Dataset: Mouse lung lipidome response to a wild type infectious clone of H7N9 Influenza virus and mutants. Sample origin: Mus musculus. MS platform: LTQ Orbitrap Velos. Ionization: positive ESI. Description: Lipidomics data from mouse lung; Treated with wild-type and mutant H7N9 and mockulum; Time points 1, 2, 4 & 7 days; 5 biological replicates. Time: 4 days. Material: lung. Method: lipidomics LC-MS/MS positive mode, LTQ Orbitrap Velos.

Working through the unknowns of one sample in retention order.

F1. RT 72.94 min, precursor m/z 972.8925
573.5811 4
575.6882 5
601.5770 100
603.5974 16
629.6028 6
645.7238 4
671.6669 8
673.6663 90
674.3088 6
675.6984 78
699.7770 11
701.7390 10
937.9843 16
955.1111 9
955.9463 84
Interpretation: Ion formula probably C62H118NO6+. A better scan would help confirm this.

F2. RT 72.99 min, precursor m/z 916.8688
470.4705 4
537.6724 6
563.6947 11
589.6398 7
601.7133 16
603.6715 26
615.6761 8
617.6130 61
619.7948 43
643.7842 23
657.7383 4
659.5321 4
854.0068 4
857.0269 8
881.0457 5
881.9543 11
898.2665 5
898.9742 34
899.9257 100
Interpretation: Ion formula probably C59H114NO5+. A better scan would help confirm this.

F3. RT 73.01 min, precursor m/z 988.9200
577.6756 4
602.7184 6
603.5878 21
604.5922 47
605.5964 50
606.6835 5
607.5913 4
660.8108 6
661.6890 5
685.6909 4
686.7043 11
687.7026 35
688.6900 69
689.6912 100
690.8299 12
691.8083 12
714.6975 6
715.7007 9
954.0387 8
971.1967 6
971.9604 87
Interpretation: Ion formula probably C63H120NO6+. The selected precursor is its M+2 isotope peak.

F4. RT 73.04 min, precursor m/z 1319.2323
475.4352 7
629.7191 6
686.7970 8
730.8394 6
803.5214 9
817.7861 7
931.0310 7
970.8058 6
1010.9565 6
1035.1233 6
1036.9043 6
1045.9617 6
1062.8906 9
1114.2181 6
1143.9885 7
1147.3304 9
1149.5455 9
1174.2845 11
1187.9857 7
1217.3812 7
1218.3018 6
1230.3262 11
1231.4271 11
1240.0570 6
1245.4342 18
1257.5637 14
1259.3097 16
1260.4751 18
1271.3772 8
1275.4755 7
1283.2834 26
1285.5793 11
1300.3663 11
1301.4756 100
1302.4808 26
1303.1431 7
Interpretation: Ion formula probably C90H160NO4+. This ion alone may not settle the call.

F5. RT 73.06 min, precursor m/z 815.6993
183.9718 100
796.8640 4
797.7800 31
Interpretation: Ion formula probably C47H96N2O6P+. A better scan would help confirm this. Much of the strong signal is not assigned to this ion.

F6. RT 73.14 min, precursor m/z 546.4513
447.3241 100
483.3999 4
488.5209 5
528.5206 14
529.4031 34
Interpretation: Ion formula probably C34H60NO4+. A better scan would help confirm this. Much of the strong signal is not assigned to this ion.

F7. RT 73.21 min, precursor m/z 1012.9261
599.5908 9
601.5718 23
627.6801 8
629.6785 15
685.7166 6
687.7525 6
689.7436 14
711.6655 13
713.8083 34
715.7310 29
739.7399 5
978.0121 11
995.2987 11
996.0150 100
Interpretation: Ion formula probably C65H122NO6+.

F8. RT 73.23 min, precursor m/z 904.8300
577.5646 5
603.5861 56
604.5946 19
605.5747 100
606.5245 5
607.6121 4
631.6029 6 C42H79O3+
887.8553 21
Interpretation: The ion is C57H110NO6+. Class: Glycerolipids. A better scan would help confirm this. Estimated probability 0.96.
